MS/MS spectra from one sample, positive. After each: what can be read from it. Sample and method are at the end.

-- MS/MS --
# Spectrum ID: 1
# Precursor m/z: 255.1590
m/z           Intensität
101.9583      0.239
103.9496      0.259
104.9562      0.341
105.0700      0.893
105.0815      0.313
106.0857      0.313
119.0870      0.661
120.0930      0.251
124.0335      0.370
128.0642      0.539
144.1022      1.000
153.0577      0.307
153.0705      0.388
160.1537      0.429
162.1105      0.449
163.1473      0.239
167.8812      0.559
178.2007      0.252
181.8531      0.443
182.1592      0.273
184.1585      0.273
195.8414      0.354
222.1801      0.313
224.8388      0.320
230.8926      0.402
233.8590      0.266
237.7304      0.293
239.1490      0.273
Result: Tentative composition C14H23O4+. May be an in-source fragment. Some main peaks are unassigned, so the spectrum may be mixed. Observed at 404 s. Energy setting: 15.

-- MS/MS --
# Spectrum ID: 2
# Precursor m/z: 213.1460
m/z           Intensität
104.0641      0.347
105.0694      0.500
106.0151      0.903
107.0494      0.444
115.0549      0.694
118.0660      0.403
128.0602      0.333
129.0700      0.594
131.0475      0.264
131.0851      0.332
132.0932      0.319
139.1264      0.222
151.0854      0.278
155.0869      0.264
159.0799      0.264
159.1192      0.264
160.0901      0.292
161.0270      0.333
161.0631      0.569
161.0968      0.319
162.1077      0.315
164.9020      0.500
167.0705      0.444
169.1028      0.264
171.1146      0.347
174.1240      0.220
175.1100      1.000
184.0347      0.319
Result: Not annotated. Observed at 406 s. Energy setting: 15.

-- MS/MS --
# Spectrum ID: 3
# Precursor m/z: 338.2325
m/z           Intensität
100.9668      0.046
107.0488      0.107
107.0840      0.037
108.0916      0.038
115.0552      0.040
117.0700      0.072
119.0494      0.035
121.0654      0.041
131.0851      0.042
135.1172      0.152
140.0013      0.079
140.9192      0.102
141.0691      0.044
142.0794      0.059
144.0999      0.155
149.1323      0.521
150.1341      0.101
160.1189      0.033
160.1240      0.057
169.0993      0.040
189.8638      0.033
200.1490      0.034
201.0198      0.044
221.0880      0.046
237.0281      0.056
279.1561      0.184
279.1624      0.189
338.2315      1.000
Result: Tentative composition C19H32NO4+. Observed at 402 s. Energy setting: 15.

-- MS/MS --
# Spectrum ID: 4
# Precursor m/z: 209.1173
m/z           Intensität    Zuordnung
105.0720      0.028
107.0487      0.046         C7H7O+
113.0245      0.021
115.0570      0.027
121.0291      0.179         C7H5O2+ loss of C5H12O
121.1010      0.020
122.0283      0.052
135.0445      1.000         C8H7O2+ loss of C4H10O
135.1118      0.026
136.0475      0.150
139.0396      0.601         C7H7O3+ loss of C5H10
149.1360      0.243
150.1302      0.020
153.0546      0.663         C8H9O3+ loss of C4H8
154.0590      0.061
155.0680      0.023
164.9163      0.021
194.1022      0.026
209.1189      0.221         C12H17O3+ precursor
Result: Likely formula C12H16O3 ([M+H]+, ion C12H17O3+). (p = 0.85). Observed at 418 s. Energy setting: 15.

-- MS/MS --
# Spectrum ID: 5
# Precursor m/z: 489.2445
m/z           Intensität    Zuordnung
120.9704      0.040
128.8899      0.053
129.9503      0.038
145.1020      0.068         C11H13+
163.0007      0.099         C6H4NaO4+
165.1494      0.060
173.1370      0.055
174.1335      0.035
181.1558      0.035         C10H22NaO+
199.0215      0.568         C6H8NaO6+
200.0263      0.134
217.0343      0.139         C8H9O7+
231.1669      0.040
253.9453      0.042
267.3297      0.036
269.1181      0.038
313.0989      0.100
313.2128      0.849         C19H30NaO2+
314.2134      0.187
317.1723      0.056
318.8951      0.037
331.8865      0.035
351.2987      0.046
355.1171      0.071
355.2286      0.039         C23H31O3+
454.4961      0.036
483.0061      0.039
489.2452      1.000         C25H38NaO8+ precursor
Result: Tentative composition C25H38NaO8+. (p = 0.72). Observed at 420 s. Energy setting: 15.
Candidates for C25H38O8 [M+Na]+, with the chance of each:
25% Androsterone glucuronide, CC12CCC3C(CCC4CC(OC5OC(C(=O)O)C(O)C(O)C5O)CCC43C)C1CCC2=O
75% not listed

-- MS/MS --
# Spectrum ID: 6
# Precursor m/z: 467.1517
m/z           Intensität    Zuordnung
273.1086      0.036
291.1201      1.000         C14H20NaO5+
292.1231      0.176
Result: Tentative composition C20H28NaO11+. (p = 0.63). Observed at 416 s. Energy setting: 15.

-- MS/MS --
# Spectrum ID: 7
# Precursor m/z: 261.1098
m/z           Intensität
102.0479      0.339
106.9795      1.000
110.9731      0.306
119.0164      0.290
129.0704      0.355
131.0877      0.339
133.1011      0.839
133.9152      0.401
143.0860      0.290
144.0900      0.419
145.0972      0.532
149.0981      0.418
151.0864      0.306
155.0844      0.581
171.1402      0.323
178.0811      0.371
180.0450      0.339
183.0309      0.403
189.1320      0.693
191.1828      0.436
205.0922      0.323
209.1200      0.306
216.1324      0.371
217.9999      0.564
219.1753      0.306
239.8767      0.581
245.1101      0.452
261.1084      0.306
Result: Fragments with one fitting formula: 133.1011 C10H13+. Observed at 419 s. Energy setting: 15.

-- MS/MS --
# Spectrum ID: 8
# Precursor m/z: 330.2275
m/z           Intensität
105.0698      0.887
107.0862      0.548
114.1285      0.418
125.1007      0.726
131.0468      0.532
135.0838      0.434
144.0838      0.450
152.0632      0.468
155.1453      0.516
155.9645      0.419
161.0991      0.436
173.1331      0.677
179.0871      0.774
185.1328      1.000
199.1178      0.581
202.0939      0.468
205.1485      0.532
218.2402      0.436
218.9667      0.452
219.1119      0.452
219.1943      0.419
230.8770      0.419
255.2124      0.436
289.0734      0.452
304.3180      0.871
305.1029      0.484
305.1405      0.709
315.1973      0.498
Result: Tentative composition C17H32NO5+. Another ion of the same compound would help confirm this. Some main peaks are unassigned, so the spectrum may be mixed. Observed at 399 s. Energy setting: 15.

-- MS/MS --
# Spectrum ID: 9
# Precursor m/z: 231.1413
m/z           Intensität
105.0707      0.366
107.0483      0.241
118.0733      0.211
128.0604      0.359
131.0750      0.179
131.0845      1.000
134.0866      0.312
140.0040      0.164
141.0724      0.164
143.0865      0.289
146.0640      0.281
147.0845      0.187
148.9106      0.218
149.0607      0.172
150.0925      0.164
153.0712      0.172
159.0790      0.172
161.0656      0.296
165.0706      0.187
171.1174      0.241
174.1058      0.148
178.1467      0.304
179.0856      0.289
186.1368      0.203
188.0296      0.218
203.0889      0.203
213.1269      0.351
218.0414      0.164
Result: No confident match or formula. Observed at 396 s. Energy setting: 15.

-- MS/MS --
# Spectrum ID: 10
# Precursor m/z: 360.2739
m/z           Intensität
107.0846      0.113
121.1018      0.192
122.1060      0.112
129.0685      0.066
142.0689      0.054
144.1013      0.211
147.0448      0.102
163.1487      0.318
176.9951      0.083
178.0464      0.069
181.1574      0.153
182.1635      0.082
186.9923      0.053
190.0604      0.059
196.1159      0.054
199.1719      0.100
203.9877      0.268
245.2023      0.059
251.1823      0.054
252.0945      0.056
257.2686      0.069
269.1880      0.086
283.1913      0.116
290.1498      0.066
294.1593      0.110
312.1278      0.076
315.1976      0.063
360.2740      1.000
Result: Tentative composition C19H38NO5+. Observed at 401 s. Energy setting: 15.

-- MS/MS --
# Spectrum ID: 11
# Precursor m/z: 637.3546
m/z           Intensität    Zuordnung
147.1166      0.096         C11H15+
166.0860      0.078
174.0099      0.086
205.0875      0.094         C12H13O3+
314.9895      0.289
316.9818      0.318
317.9886      0.236
319.0256      0.084
320.0974      0.099
332.2449      0.101
336.9890      0.238
361.1994      0.244
367.8934      0.076
383.1447      0.081
392.1248      0.076
408.1767      0.081
461.3215      1.000         C26H46NaO5+
462.3232      0.336
462.3312      0.141
463.3258      0.129
513.1620      0.086
516.9737      0.096
517.9583      0.105
518.9619      0.094
535.9755      0.101
565.2457      0.089
597.0247      0.088
637.3585      0.091         C32H54NaO11+ precursor
Result: Tentative composition C32H54NaO11+. A better scan would help confirm this. (p = 0.79). Observed at 410 s. Energy setting: 15.

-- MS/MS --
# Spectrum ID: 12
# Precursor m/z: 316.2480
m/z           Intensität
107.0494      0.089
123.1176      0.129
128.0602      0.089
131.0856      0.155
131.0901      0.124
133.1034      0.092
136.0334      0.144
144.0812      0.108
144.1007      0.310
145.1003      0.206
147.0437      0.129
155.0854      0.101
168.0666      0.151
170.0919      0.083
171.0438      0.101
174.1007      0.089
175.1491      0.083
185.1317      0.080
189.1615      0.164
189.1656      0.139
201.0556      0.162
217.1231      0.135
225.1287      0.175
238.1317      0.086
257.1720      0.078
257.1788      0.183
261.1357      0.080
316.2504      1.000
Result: Tentative composition C17H34NO4+. A better scan would help confirm this. Observed at 414 s. Energy setting: 15.

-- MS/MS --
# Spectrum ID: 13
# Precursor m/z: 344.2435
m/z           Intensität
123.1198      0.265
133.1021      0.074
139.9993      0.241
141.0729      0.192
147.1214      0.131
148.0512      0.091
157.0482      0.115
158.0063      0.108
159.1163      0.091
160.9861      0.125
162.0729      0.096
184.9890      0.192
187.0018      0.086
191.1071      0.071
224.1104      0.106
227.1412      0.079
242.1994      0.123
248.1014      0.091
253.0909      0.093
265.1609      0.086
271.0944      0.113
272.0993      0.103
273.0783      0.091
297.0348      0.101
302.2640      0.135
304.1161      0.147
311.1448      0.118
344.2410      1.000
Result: Fragments with one fitting formula: 133.1021 C10H13+. Observed at 401 s. Energy setting: 15.

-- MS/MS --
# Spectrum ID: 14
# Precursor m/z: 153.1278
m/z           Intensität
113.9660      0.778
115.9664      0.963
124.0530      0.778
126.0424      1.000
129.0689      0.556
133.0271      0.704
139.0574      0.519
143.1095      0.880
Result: Tentative composition C10H17O+. Observed at 396 s. Energy setting: 15.

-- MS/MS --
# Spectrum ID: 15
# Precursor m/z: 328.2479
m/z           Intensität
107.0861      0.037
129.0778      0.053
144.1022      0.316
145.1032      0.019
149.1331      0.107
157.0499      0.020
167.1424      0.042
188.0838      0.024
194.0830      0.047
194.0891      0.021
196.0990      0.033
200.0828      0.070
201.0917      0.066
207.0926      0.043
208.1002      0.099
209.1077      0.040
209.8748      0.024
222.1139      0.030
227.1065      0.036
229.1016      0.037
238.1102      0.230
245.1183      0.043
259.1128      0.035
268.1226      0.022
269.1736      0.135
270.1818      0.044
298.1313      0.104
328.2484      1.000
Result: Tentative composition C18H34NO4+. A better scan would help confirm this. Observed at 418 s. Energy setting: 15.

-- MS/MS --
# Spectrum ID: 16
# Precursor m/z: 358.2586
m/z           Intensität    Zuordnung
105.0698      0.317         C8H9+
107.0860      0.170         C8H11+
109.1026      0.096         C8H13+
119.0832      0.125
119.0863      0.256         C9H11+
121.1019      0.126         C9H13+
129.0764      0.071
131.0860      0.090         C10H11+
133.1033      0.094
135.1174      0.188         C10H15+
136.1193      0.070
137.1322      0.372         C10H17+
141.0705      0.133         C11H9+
144.0923      0.068
144.1030      0.357         C7H14NO2+
145.1027      0.219         C11H13+
148.1198      0.148
155.1430      0.080         C10H19O+
161.1330      0.158         C12H17+
169.1577      0.122         C11H21O+
173.1324      0.092         C13H17+
175.1477      0.133         C13H19+
187.1473      0.109         C14H19+
189.1655      0.075         C14H21+
201.1621      0.070
203.1437      0.072
215.1821      0.071
358.2587      1.000         C19H36NO5+ precursor
Result: Likely formula C19H35NO5 ([M+H]+, ion C19H36NO5+). A better scan would help confirm this. (p = 0.81). Observed at 408 s. Energy setting: 15.

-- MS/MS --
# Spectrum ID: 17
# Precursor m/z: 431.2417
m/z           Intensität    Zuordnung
105.0702      0.205         C8H9+
107.0859      0.065         C8H11+
109.1013      0.054         C8H13+
117.0699      0.151         C9H9+
119.0863      0.174         C9H11+
129.0704      0.040         C10H9+
130.0757      0.041
131.0849      0.141         C10H11+
133.1014      0.152         C10H13+
134.1050      0.045
143.0838      0.099
145.1012      0.414         C11H13+
146.1048      0.064
147.1165      0.267         C11H15+
148.1228      0.055
157.1021      0.081         C12H13+
159.1174      0.341         C12H15+
161.1317      0.251         C12H17+
171.1160      0.058         C13H15+
173.1323      0.127         C13H17+
185.1326      0.083         C14H17+
187.1448      0.054
199.1482      0.132         C15H19+
213.1623      0.093         C16H21+
255.2102      1.000         C19H27+
256.2141      0.323
257.2189      0.038
431.2409      0.090         C25H35O6+ precursor
Result: Likely Androsterone glucuronide, CC12CCC3C(CCC4CC(OC5OC(C(=O)O)C(O)C(O)C5O)CCC43C)C1CCC2=O or a close isomer (C25H38O8, [M+H-2H2O]+). Likely class: Steroids and steroid derivatives. (p = 0.81). Observed at 421 s. Energy setting: 15.
Candidates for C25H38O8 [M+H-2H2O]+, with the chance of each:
81% Androsterone glucuronide, CC12CCC3C(CCC4CC(OC5OC(C(=O)O)C(O)C(O)C5O)CCC43C)C1CCC2=O
6% 5alpha-dihydrotestosterone 17-O-(beta-glucuronate), CC12CCC(=O)CC1CCC1C2CCC2(C)C(OC3OC(C(=O)O)C(O)C(O)C3O)CCC12
13% not listed

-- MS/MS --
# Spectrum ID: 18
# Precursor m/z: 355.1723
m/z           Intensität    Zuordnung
105.0705      0.064         C8H9+
107.0854      0.084         C8H11+
109.1037      0.077
119.0868      0.166         C9H11+
121.1002      0.040
129.0791      0.048
131.0861      0.055         C10H11+
133.1008      0.176         C10H13+
135.1167      0.118         C10H15+
137.1325      1.000         C10H17+
138.1371      0.119
144.1020      0.695
145.0513      0.079
145.1017      0.133         C11H13+
147.1168      0.057         C11H15+
147.1213      0.037
149.1324      0.041         C11H17+
155.1429      0.571         C10H19O+
156.0939      0.053
159.1182      0.091         C12H15+
161.1332      0.131         C12H17+
169.1561      0.058
175.1514      0.041
187.1482      0.072         C14H19+
201.1631      0.040
261.1831      0.049
275.9389      0.039
299.1872      0.070
Result: Likely formula C16H28O7 ([M+Na]+, ion C16H28NaO7+). A better scan would help confirm this. (p = 0.80). Observed at 409 s. Energy setting: 15.
Candidates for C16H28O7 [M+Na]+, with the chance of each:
23% CC1CCC(C(C)C)C(OC2OC(C(=O)O)C(O)C(O)C2O)C1
77% not listed

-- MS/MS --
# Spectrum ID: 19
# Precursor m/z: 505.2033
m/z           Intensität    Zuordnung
103.0544      0.057         C8H7+
131.0506      0.064         C9H7O+
133.1030      0.053
151.0378      0.071
155.0394      0.052
161.9505      0.049
163.1120      0.061         C11H15O+
170.1052      0.045
188.0827      0.060
194.9027      0.145
219.1620      0.048
246.0546      0.049
273.1132      0.057         C16H17O4+
283.1282      0.078         C16H20NaO3+
329.1424      0.048         C12H25O10+
329.1717      1.000         C18H26NaO4+
330.1761      0.146
330.2684      0.151
331.1659      0.046
331.2209      0.058
332.1848      0.065
333.2086      0.068         C20H29O4+
333.2451      0.048         C21H33O3+
372.6551      0.059
444.4033      0.050
451.2271      0.049
495.8313      0.071
505.2048      0.405         C24H34NaO10+ precursor
Result: Likely formula C24H34O10 ([M+Na]+, ion C24H34NaO10+). A better scan would help confirm this. (p = 0.89). Observed at 404 s. Energy setting: 15.

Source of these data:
Instrument: Waters SYNAPT G2-S
